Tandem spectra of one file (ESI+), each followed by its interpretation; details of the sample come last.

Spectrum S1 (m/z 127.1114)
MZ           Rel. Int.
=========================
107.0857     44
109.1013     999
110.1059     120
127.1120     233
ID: Likely formula C8H14O ([M+H]+, ion C8H15O+). RT = 136 s.
Peak formulas, by exact mass: 127.1120 precursor | 109.1013 C8H13+

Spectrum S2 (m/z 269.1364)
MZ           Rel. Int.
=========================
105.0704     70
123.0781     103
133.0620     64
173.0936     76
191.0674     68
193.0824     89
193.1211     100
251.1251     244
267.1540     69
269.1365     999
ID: Best ion formula, uncertain: C12H22NaO5+. RT = 160 s.
Peak formulas, by exact mass: 269.1365 precursor | 251.1251 C12H20NaO4+ | 193.0824 C9H14NaO3+ | 133.0620 C7H10NaO+ | 105.0704 C8H9+

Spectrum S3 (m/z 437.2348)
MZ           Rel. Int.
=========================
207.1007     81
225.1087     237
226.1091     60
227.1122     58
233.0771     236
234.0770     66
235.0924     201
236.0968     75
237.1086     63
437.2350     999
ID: Tentatively Nonaethylene glycol, OCCOCCOCCOCCOCCOCCOCCOCCOCCO (C18H38O10, [M+Na]+). Another ion of the same compound would help confirm this. RT = 160 s.
Peak formulas, by exact mass: 437.2350 precursor | 207.1007 C12H15O3+

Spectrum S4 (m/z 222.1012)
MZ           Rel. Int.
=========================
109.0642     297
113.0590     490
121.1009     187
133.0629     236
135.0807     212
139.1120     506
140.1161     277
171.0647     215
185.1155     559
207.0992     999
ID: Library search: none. No formula scored well. RT = 160 s

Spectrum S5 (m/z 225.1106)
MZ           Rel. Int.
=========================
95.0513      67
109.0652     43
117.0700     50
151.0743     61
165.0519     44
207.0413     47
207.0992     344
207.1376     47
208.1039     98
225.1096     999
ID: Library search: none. No formula scored well. Mass differences fit H2O to 207.0992. By mass alone: 117.0700 C9H9+, 109.0652 C7H9O+. RT = 161 s

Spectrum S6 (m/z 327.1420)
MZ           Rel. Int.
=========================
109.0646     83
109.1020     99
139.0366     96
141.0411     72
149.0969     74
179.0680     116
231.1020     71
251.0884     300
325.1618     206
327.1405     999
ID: Best ion formula, uncertain: C14H24NaO7+. The call may need more than this one scan. RT = 164 s.
Peak formulas, by exact mass: 327.1405 precursor | 251.0884 C11H16NaO5+ | 231.1020 C14H15O3+ | 179.0680 C8H12NaO3+ | 149.0969 C10H13O+ | 139.0366 C5H8NaO3+ | 109.1020 C8H13+ | 109.0646 C7H9O+

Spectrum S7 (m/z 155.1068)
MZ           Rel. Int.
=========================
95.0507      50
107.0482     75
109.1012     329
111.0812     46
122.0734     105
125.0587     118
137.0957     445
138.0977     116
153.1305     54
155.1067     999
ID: Likely formula C9H14O2 ([M+H]+, ion C9H15O2+). RT = 167 s.
Peak formulas, by exact mass: 155.1067 precursor | 137.0957 C9H13O+ | 125.0587 C7H9O2+ | 122.0734 C8H10O+• | 111.0812 C7H11O+ | 109.1012 C8H13+ | 107.0482 C7H7O+

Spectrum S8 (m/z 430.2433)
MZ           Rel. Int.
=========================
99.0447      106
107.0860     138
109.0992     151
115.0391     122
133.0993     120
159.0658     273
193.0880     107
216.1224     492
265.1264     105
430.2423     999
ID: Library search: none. No formula scored well. By mass alone: 115.0391 C5H7O3+, 107.0860 C8H11+, 99.0447 C5H7O2+. RT = 167 s

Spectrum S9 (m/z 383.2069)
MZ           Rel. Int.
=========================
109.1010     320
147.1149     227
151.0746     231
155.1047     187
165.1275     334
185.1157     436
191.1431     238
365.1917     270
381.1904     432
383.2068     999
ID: Best ion formula, uncertain: C20H31O7+. The call may need more than this one scan. RT = 170 s

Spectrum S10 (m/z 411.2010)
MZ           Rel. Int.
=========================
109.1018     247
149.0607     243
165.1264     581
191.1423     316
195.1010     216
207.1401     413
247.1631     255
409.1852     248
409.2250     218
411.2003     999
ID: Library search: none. No formula scored well. By mass alone: 109.1018 C8H13+. RT = 170 s

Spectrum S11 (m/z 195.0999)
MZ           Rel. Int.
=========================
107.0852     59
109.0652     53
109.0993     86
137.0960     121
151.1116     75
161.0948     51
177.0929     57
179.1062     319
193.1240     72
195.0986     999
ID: The ion is C9H16NaO3+. A better scan would help confirm this. RT = 172 s

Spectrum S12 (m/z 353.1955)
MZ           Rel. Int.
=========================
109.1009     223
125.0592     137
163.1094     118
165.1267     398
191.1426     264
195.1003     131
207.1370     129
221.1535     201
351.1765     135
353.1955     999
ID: Best ion formula, uncertain: C19H29O6+. RT = 173 s.
Peak formulas, by exact mass: 353.1955 precursor | 221.1535 C14H21O2+ | 207.1370 C13H19O2+ | 195.1003 C11H15O3+ | 165.1267 C11H17O+ | 125.0592 C7H9O2+ | 109.1009 C8H13+

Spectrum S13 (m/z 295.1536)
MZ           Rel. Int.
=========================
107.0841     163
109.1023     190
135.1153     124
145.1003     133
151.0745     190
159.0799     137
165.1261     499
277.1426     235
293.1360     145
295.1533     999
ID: Best ion formula, uncertain: C16H23O5+. RT = 173 s.
Peak formulas, by exact mass: 295.1533 precursor | 277.1426 C16H21O4+ | 159.0799 C11H11O+ | 151.0745 C9H11O2+

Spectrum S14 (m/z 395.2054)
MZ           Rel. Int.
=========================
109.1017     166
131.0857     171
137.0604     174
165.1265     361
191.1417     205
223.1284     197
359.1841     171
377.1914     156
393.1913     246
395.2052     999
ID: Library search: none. No formula scored well. Mass differences fit 2 H2O to 359.1841. By mass alone: 131.0857 C10H11+, 109.1017 C8H13+. RT = 173 s

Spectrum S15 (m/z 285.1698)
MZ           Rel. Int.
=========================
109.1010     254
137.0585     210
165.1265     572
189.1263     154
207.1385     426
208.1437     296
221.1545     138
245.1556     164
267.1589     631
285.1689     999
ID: [M+H]+ of C15H24O5; probably Dihydroartemisinin, CC1CCC2C(C)C(O)OC3OC4(C)CCC1C32OO4 or a near isomer. RT = 173 s.
Chance of each structure for C15H24O5 [M+H]+: Dihydroartemisinin, CC1CCC2C(C)C(O)OC3OC4(C)CCC1C32OO4 (0.45) | CC1CCC2C(C)C(O)OC3OCC4(C)CC1C32OO4 (0.11) | CC1CCC2C(C)(O)COC3OC4(C)CCC1C32OO4 (0.10) | CC1CCC2C(C)(CO)OC3OC4(C)CCC1C32OO4 (0.08) | CC1C2CCCC3CCC4(C)OOC32C(O4)OC1(C)O (0.05) | not listed (0.21)
Peak formulas, by exact mass: 267.1589 C15H23O4+ | 221.1545 C14H21O2+ | 207.1385 C13H19O2+ | 189.1263 C13H17O+ | 165.1265 C11H17O+ | 109.1010 C8H13+

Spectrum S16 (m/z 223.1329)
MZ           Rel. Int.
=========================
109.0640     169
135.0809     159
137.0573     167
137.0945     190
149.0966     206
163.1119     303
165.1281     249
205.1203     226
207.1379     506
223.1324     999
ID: The ion is C13H19O3+. RT = 174 s.
Peak formulas, by exact mass: 223.1324 precursor | 165.1281 C11H17O+ | 149.0966 C10H13O+ | 109.0640 C7H9O+

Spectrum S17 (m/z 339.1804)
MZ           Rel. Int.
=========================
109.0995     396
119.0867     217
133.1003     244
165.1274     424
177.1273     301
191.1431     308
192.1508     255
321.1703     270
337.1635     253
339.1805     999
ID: Likely formula C18H26O6 ([M+H]+, ion C18H27O6+). RT = 174 s.
Peak formulas, by exact mass: 339.1805 precursor | 321.1703 C18H25O5+ | 192.1508 C13H20O+• | 177.1273 C12H17O+ | 165.1274 C11H17O+

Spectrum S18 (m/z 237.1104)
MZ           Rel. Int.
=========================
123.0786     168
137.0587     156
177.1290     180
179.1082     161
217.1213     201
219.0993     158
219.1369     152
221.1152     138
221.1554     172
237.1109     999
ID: The ion is C11H18NaO4+. Another ion of the same compound would help confirm this. RT = 175 s

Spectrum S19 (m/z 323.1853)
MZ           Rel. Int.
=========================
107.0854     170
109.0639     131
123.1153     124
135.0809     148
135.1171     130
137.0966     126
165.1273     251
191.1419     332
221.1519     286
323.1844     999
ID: Best ion formula, uncertain: C18H27O5+. RT = 177 s.
Peak formulas, by exact mass: 323.1844 precursor | 165.1273 C11H17O+ | 137.0966 C9H13O+ | 135.1171 C10H15+ | 109.0639 C7H9O+ | 107.0854 C8H11+

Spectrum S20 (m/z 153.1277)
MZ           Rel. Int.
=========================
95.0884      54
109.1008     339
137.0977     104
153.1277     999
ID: Likely formula C10H16O ([M+H]+, ion C10H17O+). RT = 179 s.
Chance of each structure for C10H16O [M+H]+: alpha-Campholenal, CC1=CCC(CC=O)C1(C)C (0.30) | 1,4,4-trimethylbicyclo[3.2.0]heptan-3-one, CC12CCC1C(C)(C)C(=O)C2 (0.07) | 2-(1-methyl-2-prop-1-en-2-ylcyclobutyl)acetaldehyde, C=C(C)C1CCC1(C)CC=O (0.05) | not listed (0.58)
Peak formulas, by exact mass: 153.1277 precursor | 109.1008 C8H13+

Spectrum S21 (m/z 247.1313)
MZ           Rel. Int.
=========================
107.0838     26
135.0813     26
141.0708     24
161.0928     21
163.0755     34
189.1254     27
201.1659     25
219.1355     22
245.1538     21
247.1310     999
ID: Best ion formula, uncertain: C13H20NaO3+. RT = 181 s.
Chance of each structure for C13H20O3 [M+Na]+: Methyl jasmonate, CCC=CCC1C(=O)CCC1CC(=O)OC (0.24) | not listed (0.76)
Peak formulas, by exact mass: 247.1310 precursor | 219.1355 C12H20NaO2+ | 189.1254 C11H18NaO+ | 163.0755 C10H11O2+ | 161.0928 C9H14NaO+ | 141.0708 C11H9+

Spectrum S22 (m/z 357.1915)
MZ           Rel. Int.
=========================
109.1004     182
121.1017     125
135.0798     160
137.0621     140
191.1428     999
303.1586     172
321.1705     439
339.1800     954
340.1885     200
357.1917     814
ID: Best ion formula, uncertain: C18H29O7+. Another ion of the same compound would help confirm this. RT = 183 s.
Peak formulas, by exact mass: 357.1917 precursor | 340.1885 C18H28O6+• | 339.1800 C18H27O6+ | 321.1705 C18H25O5+ | 303.1586 C18H23O4+ | 109.1004 C8H13+

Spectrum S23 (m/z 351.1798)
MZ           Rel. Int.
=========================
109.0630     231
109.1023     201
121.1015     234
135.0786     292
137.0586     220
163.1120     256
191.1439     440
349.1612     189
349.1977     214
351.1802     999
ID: Best ion formula, uncertain: C19H27O6+. RT = 189 s.
Peak formulas, by exact mass: 351.1802 precursor | 137.0586 C8H9O2+

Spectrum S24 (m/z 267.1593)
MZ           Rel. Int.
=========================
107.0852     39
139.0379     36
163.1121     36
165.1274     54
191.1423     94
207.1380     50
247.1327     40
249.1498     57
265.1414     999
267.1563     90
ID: Likely formula C15H22O4 ([M+H]+, ion C15H23O4+). RT = 190 s

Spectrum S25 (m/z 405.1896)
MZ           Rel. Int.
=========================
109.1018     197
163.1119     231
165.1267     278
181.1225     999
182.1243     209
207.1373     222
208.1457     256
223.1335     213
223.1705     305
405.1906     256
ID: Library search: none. No formula scored well. By mass alone: 109.1018 C8H13+. RT = 193 s

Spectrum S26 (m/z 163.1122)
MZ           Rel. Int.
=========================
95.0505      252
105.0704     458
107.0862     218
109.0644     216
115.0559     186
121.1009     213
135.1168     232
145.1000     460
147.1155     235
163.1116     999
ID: The ion is C11H15O+. Another ion of the same compound would help confirm this. RT = 194 s.
Peak formulas, by exact mass: 135.1168 C10H15+ | 109.0644 C7H9O+ | 107.0862 C8H11+ | 105.0704 C8H9+

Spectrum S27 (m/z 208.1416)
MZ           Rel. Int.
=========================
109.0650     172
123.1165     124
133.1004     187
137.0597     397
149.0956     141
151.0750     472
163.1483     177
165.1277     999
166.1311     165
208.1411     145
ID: The ion is C13H19O2+. What was isolated is the M+1 isotope of that ion. RT = 198 s

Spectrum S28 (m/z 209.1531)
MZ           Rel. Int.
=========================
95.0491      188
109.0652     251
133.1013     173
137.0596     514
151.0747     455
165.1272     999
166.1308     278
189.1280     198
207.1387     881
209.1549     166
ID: Likely formula C13H20O2 ([M+H]+, ion C13H21O2+). RT = 199 s.
Peak formulas, by exact mass: 209.1549 precursor | 165.1272 C11H17O+ | 151.0747 C9H11O2+ | 137.0596 C8H9O2+ | 109.0652 C7H9O+ | 95.0491 C6H7O+

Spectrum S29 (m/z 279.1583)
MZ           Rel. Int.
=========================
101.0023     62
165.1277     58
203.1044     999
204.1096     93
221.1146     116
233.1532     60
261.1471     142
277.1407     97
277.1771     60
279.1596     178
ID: Best ion formula, uncertain: C16H23O4+. Some main peaks are unassigned, so the spectrum may be mixed. RT = 200 s

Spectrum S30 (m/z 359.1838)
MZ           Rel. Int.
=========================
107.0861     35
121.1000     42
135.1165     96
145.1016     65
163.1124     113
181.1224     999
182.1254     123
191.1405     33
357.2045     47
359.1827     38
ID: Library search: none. Ranked ion formulas (unconfirmed): C21H27O5+ (73% of fragment height). By mass alone: 135.1165 C10H15+. RT = 205 s

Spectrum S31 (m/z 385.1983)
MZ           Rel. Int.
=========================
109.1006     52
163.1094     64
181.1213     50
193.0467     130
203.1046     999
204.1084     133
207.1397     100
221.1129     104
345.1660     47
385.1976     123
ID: Best ion formula, uncertain: C21H30NaO5+. RT = 207 s.
Peak formulas, by exact mass: 385.1976 precursor | 345.1660 C18H26NaO5+ | 203.1046 C11H16NaO2+ | 193.0467 C8H10NaO4+ | 181.1213 C11H17O2+ | 109.1006 C8H13+

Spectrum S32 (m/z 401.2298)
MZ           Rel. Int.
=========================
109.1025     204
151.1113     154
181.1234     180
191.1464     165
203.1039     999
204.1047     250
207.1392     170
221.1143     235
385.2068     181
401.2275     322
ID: Best ion formula, uncertain: C22H34NaO5+. RT = 207 s.
Peak formulas, by exact mass: 401.2275 precursor | 221.1143 C11H18NaO3+ | 207.1392 C13H19O2+ | 203.1039 C11H16NaO2+ | 181.1234 C11H17O2+ | 151.1113 C10H15O+

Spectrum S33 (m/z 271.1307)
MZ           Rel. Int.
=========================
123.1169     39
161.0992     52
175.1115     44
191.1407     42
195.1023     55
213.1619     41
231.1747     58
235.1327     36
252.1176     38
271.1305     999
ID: Best ion formula, uncertain: C15H20NaO3+. RT = 208 s.
Peak formulas, by exact mass: 271.1305 precursor | 235.1327 C14H19O3+ | 195.1023 C11H15O3+ | 175.1115 C12H15O+ | 123.1169 C9H15+

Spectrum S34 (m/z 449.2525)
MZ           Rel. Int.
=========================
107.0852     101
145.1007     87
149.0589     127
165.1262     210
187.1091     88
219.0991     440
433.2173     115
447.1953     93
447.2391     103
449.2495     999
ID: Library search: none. No formula scored well. By mass alone: 107.0852 C8H11+. RT = 213 s

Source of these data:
Species: Cyanobacteria
MS platform: maXis
Dataset: Cyanobacteria Plate 32 33 34
